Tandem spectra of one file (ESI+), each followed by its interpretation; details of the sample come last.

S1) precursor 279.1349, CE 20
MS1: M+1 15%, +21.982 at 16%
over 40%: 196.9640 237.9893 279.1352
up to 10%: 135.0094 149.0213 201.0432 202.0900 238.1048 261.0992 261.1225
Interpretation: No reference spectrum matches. No formula scored well. Observed at 1256 s.

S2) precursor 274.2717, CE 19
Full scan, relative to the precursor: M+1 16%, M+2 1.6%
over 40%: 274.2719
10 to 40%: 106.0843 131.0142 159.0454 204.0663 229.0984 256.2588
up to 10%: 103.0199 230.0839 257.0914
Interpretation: C16H36NO2+; most likely C16H35NO2 as [M+H]+. No structure assigned. Observed at 1256 s.

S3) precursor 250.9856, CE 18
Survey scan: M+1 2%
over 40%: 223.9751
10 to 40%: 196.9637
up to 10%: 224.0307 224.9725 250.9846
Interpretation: Likely inorganic or metal-containing ion. A better scan would help confirm this. Observed at 1258 s.

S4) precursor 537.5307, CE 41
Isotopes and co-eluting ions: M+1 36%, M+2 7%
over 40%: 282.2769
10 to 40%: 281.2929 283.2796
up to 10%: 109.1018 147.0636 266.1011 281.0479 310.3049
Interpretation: Tentatively N-[2-(hexadecanoylamino)ethyl]hexadecanamide, CCCCCCCCCCCCCCCC(=O)NCCNC(=O)CCCCCCCCCCCCCCC or a related isomer (C34H68N2O2, [M+H]+). Likely class: Fatty Acyls. Observed at 1259 s.
Ranked candidates for C34H68N2O2 [M+H]+: N-[2-(hexadecanoylamino)ethyl]hexadecanamide, CCCCCCCCCCCCCCCC(=O)NCCNC(=O)CCCCCCCCCCCCCCC 0.66; something else 0.34

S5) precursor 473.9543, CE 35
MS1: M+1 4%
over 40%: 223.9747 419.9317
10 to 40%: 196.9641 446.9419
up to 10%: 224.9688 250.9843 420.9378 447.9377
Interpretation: Likely inorganic or metal-containing ion. Observed at 1259 s.

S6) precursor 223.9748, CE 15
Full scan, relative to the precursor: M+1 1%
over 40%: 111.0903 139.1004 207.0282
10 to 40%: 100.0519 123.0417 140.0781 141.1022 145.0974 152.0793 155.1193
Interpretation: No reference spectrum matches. No formula scored well. Observed at 1261 s.

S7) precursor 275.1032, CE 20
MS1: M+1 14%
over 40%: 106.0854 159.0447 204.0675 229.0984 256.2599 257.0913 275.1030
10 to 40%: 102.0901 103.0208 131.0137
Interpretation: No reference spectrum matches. No formula scored well. Neutral losses: H2O to 257.0913, CH2O2 to 229.0984. Low-mass fragments fit 106.0854 C4H12NO2+, 102.0901 C5H12NO+. Observed at 1263 s.

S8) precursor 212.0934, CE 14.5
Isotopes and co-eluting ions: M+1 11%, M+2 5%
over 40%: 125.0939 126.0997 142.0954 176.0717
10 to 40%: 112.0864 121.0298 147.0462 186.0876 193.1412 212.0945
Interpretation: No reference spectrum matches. No formula scored well. Neutral losses: 2 H2O to 176.0717, C3H9NO2 to 121.0298. Observed at 1264 s.

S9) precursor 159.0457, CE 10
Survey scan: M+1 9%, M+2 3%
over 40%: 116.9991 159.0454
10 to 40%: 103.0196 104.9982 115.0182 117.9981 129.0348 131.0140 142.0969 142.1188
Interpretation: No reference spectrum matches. No formula scored well. Neutral losses: C2H4 to 131.0140, CH2O to 129.0348, C3H6 to 116.9991. Observed at 1266 s.

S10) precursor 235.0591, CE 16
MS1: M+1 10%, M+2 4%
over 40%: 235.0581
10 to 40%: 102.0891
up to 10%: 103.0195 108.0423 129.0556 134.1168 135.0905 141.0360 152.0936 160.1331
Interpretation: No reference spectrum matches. No formula scored well. Observed at 1267 s.

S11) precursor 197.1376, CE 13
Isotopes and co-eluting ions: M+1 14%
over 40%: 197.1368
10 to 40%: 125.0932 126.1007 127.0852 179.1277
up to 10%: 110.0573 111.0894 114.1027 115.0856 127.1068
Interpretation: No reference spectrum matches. No formula scored well. Neutral losses: H2O to 179.1277. Low-mass fragments fit 127.0852 C6H11N2O+, 115.0856 C5H11N2O+. Observed at 1270 s.

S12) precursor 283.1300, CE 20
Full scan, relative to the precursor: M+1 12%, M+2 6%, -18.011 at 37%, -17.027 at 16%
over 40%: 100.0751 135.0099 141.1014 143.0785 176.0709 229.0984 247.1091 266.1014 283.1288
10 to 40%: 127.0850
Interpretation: C10H23N2O5S+; most likely C10H22N2O5S as [M+H]+. No structure assigned. Observed at 1272 s.

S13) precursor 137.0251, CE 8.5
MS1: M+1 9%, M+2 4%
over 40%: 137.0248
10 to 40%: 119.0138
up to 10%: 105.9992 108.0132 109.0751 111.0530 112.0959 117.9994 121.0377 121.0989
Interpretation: Tentative composition C4H9O3S+. A better scan would help confirm this. Observed at 1280 s.

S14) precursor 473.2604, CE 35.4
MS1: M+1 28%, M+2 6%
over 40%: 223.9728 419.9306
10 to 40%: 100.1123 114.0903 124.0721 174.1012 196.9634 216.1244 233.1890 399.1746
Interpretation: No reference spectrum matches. No formula scored well. Low-mass fragments fit 174.1012 C10H12N3+, 114.0903 C6H12NO+. Observed at 1280 s.

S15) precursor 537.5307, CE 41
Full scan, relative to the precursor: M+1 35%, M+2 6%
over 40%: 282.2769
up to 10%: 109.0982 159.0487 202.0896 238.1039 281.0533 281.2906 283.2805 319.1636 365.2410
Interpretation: Tentatively N-[2-(hexadecanoylamino)ethyl]hexadecanamide, CCCCCCCCCCCCCCCC(=O)NCCNC(=O)CCCCCCCCCCCCCCC or a related isomer (C34H68N2O2, [M+H]+). Likely class: Fatty Acyls. A better scan would help confirm this. Observed at 1283 s.
Ranked candidates for C34H68N2O2 [M+H]+: N-[2-(hexadecanoylamino)ethyl]hexadecanamide, CCCCCCCCCCCCCCCC(=O)NCCNC(=O)CCCCCCCCCCCCCCC 0.62; something else 0.38

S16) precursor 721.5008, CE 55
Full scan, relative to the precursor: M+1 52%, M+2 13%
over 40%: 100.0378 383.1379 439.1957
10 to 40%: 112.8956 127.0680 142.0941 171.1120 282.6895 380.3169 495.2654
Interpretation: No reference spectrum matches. No formula scored well. Observed at 1284 s.

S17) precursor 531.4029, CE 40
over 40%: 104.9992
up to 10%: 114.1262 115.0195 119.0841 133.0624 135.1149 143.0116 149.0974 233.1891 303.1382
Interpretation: Tentatively CCCCCCCCCCCCOC(=O)CCSCCC(=O)OCCCCCCC(O)CCCCC or a related isomer (C30H58O5S, [M+H]+). This spectrum alone may not be enough to confirm it. Observed at 1287 s.
Ranked candidates for C30H58O5S [M+H]+: Didodecyl 3,3'-sulphinylbispropionate, CCCCCCCCCCCCOC(=O)CC[S+]([O-])CCC(=O)OCCCCCCCCCCCC 0.10; CCCCCCCCCCCCOC(=O)CCSCC(O)C(=O)OCCCCCCCCCCCC 0.08; CCCCCCCCCCCCOC(=O)CCSCCC(=O)OCCCCCCCCCCCCO (in silico) 0.04; CCCCCCCCCCCCOC(=O)CCSCCC(OCCCCCCCCCCCC)=[O+][O-] 0.03; CCCCCCCCCCCCOC(=O)CCSCCC(=O)OCCCCCCC(O)CCCCC 0.03; something else 0.72

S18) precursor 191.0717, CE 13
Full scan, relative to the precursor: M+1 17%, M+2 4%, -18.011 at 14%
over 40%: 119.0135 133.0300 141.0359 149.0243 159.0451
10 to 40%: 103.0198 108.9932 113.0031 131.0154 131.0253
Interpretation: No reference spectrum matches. No formula scored well. Neutral losses: CH4O to 159.0451, C3H6 to 149.0243. Observed at 1288 s.

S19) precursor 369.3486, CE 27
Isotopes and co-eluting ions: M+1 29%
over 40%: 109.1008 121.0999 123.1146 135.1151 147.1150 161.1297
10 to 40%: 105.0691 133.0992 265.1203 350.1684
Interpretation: The ion is C27H45+. Observed at 1289 s.

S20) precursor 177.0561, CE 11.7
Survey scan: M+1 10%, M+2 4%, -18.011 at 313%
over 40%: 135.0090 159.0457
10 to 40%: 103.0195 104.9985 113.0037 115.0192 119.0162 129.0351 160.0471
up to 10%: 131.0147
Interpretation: Reads as aluminium adduct ion (AlC5H12NO4+). Observed at 1292 s.

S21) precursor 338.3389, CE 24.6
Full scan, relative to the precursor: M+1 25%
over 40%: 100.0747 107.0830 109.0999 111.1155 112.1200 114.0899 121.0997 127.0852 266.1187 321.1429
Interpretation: Tentative composition C22H44NO+. Much of the strong signal is not assigned to this ion. Observed at 1295 s.

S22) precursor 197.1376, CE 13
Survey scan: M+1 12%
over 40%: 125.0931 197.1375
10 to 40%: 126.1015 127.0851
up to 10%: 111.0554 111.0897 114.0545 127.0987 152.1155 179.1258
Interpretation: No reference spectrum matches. Candidate ion formulas, none certain: C9H17N4O+ 0.80. Top candidate: [M+H]+ of C9H16N4O. Neutral losses: H2O to 179.1258, CH3NO to 152.1155. Low-mass fragments fit 127.0851 C6H11N2O+, 126.1015 C6H12N3+. Observed at 1297 s.

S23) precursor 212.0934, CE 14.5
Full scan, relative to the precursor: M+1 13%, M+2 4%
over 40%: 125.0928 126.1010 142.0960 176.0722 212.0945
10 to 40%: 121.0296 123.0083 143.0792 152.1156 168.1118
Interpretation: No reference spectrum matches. No formula scored well. Neutral losses: 2 H2O to 176.0722, C3H9NO2 to 121.0296. Low-mass fragments fit 126.1010 C6H12N3+. Observed at 1304 s.

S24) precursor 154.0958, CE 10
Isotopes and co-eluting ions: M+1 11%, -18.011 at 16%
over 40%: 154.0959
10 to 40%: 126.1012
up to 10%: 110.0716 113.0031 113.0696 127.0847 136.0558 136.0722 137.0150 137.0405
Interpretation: Tentative composition C7H12N3O+. A better scan would help confirm this. Observed at 1305 s.

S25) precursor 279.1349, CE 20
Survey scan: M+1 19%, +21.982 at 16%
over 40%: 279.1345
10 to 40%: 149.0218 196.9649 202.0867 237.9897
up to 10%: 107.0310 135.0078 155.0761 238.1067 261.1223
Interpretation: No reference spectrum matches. No formula scored well. Observed at 1306 s.

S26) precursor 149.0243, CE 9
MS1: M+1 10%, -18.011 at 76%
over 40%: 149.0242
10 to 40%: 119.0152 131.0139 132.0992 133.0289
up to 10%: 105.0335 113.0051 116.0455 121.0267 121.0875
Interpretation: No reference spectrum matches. No formula scored well. Neutral losses: H2O to 131.0139. Observed at 1306 s.

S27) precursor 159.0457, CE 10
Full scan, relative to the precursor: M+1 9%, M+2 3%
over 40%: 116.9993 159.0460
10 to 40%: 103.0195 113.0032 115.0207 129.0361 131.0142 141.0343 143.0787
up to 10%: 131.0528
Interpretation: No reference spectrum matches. No formula scored well. Neutral losses: H2O to 141.0343, C2H4 to 131.0142, CH2O to 129.0361, C3H6 to 116.9993. Observed at 1308 s.

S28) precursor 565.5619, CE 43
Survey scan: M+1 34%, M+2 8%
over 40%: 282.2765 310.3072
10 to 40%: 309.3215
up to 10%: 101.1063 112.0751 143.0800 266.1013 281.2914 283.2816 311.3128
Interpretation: [M+H]+ of C36H72N2O2; probably N-[2-(hexadecanoylamino)ethyl]octadecanamide, CCCCCCCCCCCCCCCCCC(=O)NCCNC(=O)CCCCCCCCCCCCCCC or a near isomer. Observed at 1309 s.
Ranked candidates for C36H72N2O2 [M+H]+: N-[2-(hexadecanoylamino)ethyl]octadecanamide, CCCCCCCCCCCCCCCCCC(=O)NCCNC(=O)CCCCCCCCCCCCCCC 0.71; something else 0.29

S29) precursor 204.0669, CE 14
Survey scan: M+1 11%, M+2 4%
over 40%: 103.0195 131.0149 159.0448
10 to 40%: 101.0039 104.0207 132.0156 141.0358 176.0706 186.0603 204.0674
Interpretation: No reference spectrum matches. No formula scored well. Neutral losses: CH3NO to 159.0448. Observed at 1313 s.

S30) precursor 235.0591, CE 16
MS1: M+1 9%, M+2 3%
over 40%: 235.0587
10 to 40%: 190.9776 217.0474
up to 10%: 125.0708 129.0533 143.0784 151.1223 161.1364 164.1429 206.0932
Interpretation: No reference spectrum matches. No formula scored well. Neutral losses: H2O to 217.0474. Low-mass fragments fit 129.0533 C6H9O3+. Observed at 1316 s.

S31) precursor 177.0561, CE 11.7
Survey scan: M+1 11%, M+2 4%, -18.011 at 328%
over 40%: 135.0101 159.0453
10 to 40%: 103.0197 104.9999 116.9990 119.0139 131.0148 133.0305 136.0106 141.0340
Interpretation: Reads as aluminium adduct ion (AlC5H12NO4+). Observed at 1317 s.

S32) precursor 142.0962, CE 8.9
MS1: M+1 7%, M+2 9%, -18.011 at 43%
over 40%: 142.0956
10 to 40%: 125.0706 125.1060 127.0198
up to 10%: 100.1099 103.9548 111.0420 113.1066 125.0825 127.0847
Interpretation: The ion is C6H12N3O+. A better scan would help confirm this. Observed at 1320 s.

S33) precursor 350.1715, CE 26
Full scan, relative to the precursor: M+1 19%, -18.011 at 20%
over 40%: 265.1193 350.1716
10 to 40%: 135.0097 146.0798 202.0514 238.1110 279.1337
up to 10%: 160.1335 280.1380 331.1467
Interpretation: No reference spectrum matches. No formula scored well. Low-mass fragments fit 146.0798 C6H12NO3+. Observed at 1321 s.

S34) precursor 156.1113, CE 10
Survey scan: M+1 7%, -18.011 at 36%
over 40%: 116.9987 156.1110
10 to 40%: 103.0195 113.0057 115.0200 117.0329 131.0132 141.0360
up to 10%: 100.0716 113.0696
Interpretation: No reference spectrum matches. No formula scored well. Low-mass fragments fit 113.0696 C5H9N2O+. Observed at 1322 s.

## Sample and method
Species: Homo sapiens
Instrument: Agilent 6550 QTOF
Material: follicular fluid
Method: HILIC positive mode
This injection: fertility status: Control; sample source: Follicular fluid
Project: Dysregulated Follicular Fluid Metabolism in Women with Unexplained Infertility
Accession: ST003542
